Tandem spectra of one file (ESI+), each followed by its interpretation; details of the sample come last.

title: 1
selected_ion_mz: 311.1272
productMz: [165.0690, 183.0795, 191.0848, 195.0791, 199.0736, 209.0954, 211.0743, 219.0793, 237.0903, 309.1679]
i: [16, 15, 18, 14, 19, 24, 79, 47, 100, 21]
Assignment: Ion C19H19O4+, likely [M+H]+ of C19H18O4; structure open. Estimated probability 0.90. Eluted at 3.6 min.
Possible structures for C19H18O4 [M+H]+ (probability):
  O=C1CCc2ccc(O)c(c2)-c2cc(ccc2O)CCC2OC12 (13%)
  O=C1Cc2ccc(O)c(c2)-c2cc(ccc2O)CCCC2OC12 (11%)
  O=C1C=CCCc2ccc(O)c(c2)-c2cc(ccc2O)CC1O (5%)
  c1cc2c(cc1OCC1CO1)Cc1cc(OCC3CO3)ccc1-2 (4%)
  none of these (67%)
Peak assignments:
  m/z 165.0690 C13H9+
  m/z 183.0795 C13H11O+
  m/z 191.0848 C15H11+
  m/z 195.0791 C14H11O+
  m/z 199.0736 C13H11O2+
  m/z 209.0954 C15H13O+
  m/z 211.0743 C14H11O2+
  m/z 219.0793 C16H11O+
  m/z 237.0903 C16H13O2+

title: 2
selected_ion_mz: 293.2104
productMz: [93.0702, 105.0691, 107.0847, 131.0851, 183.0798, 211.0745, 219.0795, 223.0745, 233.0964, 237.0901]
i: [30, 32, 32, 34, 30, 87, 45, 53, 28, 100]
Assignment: Fragments with one fitting formula: 131.0851 C10H11+, 107.0847 C8H11+, 105.0691 C8H9+. No formula scored well. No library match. Eluted at 3.8 min.

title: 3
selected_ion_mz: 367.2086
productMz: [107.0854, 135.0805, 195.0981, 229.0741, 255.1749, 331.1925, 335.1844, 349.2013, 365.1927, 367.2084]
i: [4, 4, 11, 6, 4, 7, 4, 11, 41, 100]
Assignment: No formula scored well. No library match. Eluted at 3.9 min.

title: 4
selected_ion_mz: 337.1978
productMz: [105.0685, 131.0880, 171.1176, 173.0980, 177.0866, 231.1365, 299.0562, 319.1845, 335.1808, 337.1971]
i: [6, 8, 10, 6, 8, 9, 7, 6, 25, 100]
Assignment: No formula scored well. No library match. Eluted at 3.9 min.

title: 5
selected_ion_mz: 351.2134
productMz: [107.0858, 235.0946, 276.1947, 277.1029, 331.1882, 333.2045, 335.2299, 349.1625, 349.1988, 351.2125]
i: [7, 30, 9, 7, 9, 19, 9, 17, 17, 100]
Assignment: Ion formula probably C18H32NaO5+. Another ion of the same compound would help confirm this. Eluted at 4.0 min.

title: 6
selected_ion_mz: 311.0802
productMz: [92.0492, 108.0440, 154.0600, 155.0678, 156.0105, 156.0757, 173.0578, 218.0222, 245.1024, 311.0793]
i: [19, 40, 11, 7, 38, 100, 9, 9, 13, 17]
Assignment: [M+H]+ of C12H14N4O4S, probably Sulfadimethoxine, COc1cc(NS(=O)(=O)c2ccc(N)cc2)nc(OC)n1. Likely class: Benzene and substituted derivatives. Estimated probability 0.79. Eluted at 4.0 min.
Possible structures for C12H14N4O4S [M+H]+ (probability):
  Sulfadimethoxine, COc1cc(NS(=O)(=O)c2ccc(N)cc2)nc(OC)n1 (79%)
  sulphamoprine, COc1cc(OC)nc(NS(=O)(=O)c2ccc(N)cc2)n1 (9%)
  Sulfadoxine, COc1ncnc(NS(=O)(=O)c2ccc(N)cc2)c1OC (5%)
  none of these (7%)
Peak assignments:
  m/z 92.0492 C6H6N+ (*c1ccc(N)cc1)
  m/z 108.0440 C6H6NO+
  m/z 154.0600 C6H8N3O2+ (*Nc1cc(OC)nc(OC)n1)
  m/z 156.0105 C6H6NO2S+ (*S(=O)(=O)c1ccc(N)cc1)
  m/z 156.0757 C6H10N3O2+ (*Nc1cc(OC)nc(OC)n1)
  m/z 218.0222 C6H8N3O4S+ (*S(=O)(=O)Nc1cc(OC)nc(OC)n1)
  m/z 245.1024 C12H13N4O2+
  m/z 311.0793 C12H15N4O4S+ (precursor)

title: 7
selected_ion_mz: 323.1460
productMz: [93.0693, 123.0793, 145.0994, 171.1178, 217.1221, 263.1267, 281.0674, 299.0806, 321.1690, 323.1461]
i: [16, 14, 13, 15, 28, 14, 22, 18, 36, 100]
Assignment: Ion formula probably C15H24NaO6+. This spectrum alone may not be enough to confirm it. Estimated probability 0.51. Eluted at 4.1 min.
Peak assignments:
  m/z 93.0693 C7H9+
  m/z 123.0793 C8H11O+
  m/z 217.1221 C14H17O2+
  m/z 263.1267 C15H19O4+
  m/z 323.1461 C15H24NaO6+ (precursor)

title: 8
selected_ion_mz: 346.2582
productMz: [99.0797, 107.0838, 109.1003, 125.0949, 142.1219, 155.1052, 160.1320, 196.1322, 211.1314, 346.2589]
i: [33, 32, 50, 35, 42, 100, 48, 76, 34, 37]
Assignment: Ion C18H36NO5+, likely [M+H]+ of C18H35NO5; structure open. Estimated probability 0.81. Eluted at 4.2 min.
Peak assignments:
  m/z 99.0797 C6H11O+
  m/z 109.1003 C8H13+
  m/z 125.0949 C8H13O+
  m/z 142.1219 C8H16NO+
  m/z 155.1052 C9H15O2+
  m/z 160.1320 C8H18NO2+
  m/z 346.2589 C18H36NO5+ (precursor)

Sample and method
Species: Mus musculus
Instrument: maXis
Preparation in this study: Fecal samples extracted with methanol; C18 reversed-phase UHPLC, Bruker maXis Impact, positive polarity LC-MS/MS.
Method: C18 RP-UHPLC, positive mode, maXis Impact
Extract: methanol
Material: feces
Project: SEED Mouse Fecal
Keywords: mouse, fecal, SEED
